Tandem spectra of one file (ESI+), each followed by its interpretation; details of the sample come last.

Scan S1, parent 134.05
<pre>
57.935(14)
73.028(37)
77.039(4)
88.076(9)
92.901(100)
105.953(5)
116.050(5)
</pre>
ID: Reads as inorganic or metal-containing ion. A better scan would help confirm this. Estimated probability 0.78. RT 340 s.

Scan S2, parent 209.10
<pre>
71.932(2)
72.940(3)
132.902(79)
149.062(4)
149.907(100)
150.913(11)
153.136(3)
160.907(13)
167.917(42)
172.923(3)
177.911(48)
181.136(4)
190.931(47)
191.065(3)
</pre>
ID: Reads as inorganic or metal-containing ion. Estimated probability 0.80. RT 339 s.

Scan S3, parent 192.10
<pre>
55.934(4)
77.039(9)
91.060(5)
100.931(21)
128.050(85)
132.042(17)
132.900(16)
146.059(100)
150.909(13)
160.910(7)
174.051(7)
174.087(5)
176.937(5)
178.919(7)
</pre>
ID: Reads as inorganic or metal-containing ion. A better scan would help confirm this. Estimated probability 0.78. RT 340 s.

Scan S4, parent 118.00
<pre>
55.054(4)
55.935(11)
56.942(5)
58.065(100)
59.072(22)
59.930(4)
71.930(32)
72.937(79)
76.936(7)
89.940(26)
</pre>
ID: Reads as inorganic or metal-containing ion. Estimated probability 0.80. RT 338 s.

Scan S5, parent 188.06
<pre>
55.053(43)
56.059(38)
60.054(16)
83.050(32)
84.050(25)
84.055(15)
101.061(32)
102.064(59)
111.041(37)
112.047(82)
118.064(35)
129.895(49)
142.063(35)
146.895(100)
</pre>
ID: Reads as inorganic or metal-containing ion. A better scan would help confirm this. Estimated probability 0.78. RT 340 s.

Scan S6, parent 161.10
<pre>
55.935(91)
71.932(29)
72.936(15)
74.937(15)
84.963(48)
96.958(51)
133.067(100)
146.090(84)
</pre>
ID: Reads as inorganic or metal-containing ion. A better scan would help confirm this. Estimated probability 0.78. RT 338 s.

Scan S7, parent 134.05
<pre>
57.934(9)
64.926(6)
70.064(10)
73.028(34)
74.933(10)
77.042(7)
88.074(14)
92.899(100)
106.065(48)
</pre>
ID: Reads as inorganic or metal-containing ion. A better scan would help confirm this. Estimated probability 0.78. RT 337 s.

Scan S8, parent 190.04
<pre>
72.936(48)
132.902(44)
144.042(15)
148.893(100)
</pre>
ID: Reads as inorganic or metal-containing ion. A better scan would help confirm this. Estimated probability 0.78. RT 337 s.

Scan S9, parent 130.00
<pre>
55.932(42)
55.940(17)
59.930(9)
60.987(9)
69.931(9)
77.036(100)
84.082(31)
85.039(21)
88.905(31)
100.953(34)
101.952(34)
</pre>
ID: Reads as inorganic or metal-containing ion. A better scan would help confirm this. Estimated probability 0.78. RT 336 s.

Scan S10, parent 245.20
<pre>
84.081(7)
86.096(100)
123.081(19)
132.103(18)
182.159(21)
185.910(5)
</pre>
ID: Reads as inorganic or metal-containing ion. A better scan would help confirm this. Estimated probability 0.78. RT 336 s.

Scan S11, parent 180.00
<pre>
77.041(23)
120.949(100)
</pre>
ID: Reads as inorganic or metal-containing ion. A better scan would help confirm this. Estimated probability 0.78. RT 339 s.

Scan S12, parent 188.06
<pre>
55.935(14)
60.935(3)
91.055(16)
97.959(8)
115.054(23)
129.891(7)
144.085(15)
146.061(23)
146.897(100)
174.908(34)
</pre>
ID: Reads as inorganic or metal-containing ion. Estimated probability 0.80. RT 337 s.

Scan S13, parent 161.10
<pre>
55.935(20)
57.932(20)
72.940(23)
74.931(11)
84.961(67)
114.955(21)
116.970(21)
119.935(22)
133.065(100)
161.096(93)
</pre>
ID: Reads as inorganic or metal-containing ion. A better scan would help confirm this. Estimated probability 0.78. RT 341 s.

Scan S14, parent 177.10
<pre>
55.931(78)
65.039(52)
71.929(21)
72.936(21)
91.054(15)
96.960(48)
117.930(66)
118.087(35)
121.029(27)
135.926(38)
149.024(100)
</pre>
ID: Reads as inorganic or metal-containing ion. A better scan would help confirm this. Estimated probability 0.78. RT 341 s.

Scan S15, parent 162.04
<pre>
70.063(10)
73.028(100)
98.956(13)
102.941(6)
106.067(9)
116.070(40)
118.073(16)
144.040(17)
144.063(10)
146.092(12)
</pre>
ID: Small ions: 73.028 C3H5O2+. Formula: undetermined. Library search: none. RT 340 s.

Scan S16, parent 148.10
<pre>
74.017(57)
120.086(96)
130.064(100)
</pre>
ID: Reads as inorganic or metal-containing ion. A better scan would help confirm this. Estimated probability 0.78. RT 338 s.

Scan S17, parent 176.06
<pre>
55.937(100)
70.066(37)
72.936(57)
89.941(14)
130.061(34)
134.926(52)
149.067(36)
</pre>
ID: Reads as inorganic or metal-containing ion. A better scan would help confirm this. Estimated probability 0.78. RT 337 s.

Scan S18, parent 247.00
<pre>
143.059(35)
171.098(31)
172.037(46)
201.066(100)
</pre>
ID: Reads as inorganic or metal-containing ion. A better scan would help confirm this. Estimated probability 0.78. RT 339 s.

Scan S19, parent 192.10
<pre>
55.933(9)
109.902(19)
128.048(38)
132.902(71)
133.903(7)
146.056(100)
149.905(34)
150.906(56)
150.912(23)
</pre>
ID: Reads as inorganic or metal-containing ion. A better scan would help confirm this. Estimated probability 0.78. The spectrum may be mixed. RT 338 s.

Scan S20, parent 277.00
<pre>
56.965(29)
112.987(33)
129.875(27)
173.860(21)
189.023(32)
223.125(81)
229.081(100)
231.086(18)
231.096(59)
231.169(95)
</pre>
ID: Reads as inorganic or metal-containing ion. A better scan would help confirm this. Estimated probability 0.78. RT 338 s.

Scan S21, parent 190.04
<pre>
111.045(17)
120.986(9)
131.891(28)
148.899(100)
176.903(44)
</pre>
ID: Reads as inorganic or metal-containing ion. A better scan would help confirm this. Estimated probability 0.78. RT 340 s.

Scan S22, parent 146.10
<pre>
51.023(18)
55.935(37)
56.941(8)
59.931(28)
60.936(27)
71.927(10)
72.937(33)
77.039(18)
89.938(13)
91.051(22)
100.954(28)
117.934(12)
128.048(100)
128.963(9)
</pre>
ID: Reads as inorganic or metal-containing ion. A better scan would help confirm this. Estimated probability 0.78. RT 340 s.

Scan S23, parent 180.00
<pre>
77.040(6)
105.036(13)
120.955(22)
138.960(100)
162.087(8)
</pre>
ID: Reads as inorganic or metal-containing ion. A better scan would help confirm this. Estimated probability 0.78. RT 336 s.

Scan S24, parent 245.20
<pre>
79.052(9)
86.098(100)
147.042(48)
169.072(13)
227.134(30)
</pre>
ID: Reads as inorganic or metal-containing ion. A better scan would help confirm this. Estimated probability 0.78. RT 339 s.

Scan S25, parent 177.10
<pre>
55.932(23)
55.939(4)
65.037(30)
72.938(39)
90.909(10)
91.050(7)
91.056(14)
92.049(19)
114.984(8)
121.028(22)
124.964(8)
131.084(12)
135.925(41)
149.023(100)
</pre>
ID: Reads as inorganic or metal-containing ion. A better scan would help confirm this. Estimated probability 0.78. RT 338 s.

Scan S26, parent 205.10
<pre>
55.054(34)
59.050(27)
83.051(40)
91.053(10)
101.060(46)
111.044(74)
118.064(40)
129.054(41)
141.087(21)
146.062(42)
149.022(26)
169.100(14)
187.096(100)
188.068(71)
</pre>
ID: Reads as inorganic or metal-containing ion. A better scan would help confirm this. Estimated probability 0.78. RT 338 s.

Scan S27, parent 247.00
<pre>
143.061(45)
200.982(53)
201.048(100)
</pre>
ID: Reads as inorganic or metal-containing ion. A better scan would help confirm this. Estimated probability 0.78. RT 336 s.

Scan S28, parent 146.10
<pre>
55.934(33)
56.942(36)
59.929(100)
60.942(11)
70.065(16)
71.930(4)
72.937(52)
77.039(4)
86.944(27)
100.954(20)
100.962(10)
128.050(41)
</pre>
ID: Reads as inorganic or metal-containing ion. Estimated probability 0.80. RT 338 s.

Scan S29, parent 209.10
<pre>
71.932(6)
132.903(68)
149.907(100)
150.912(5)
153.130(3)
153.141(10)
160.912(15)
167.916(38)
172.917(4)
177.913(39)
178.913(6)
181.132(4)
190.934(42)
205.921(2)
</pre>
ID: Reads as inorganic or metal-containing ion. Estimated probability 0.80. RT 336 s.

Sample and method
Sample origin: Mus musculus
Acquired on: ABI Sciex 5600 TripleTOF
Sample metadata: treatment: none (chow diet); material: serum; genotype: wild type; chromatography: Reversed phase; ACQUITY UPLC BEH C18 (100 x 2.1mm,1.7um)
Dataset: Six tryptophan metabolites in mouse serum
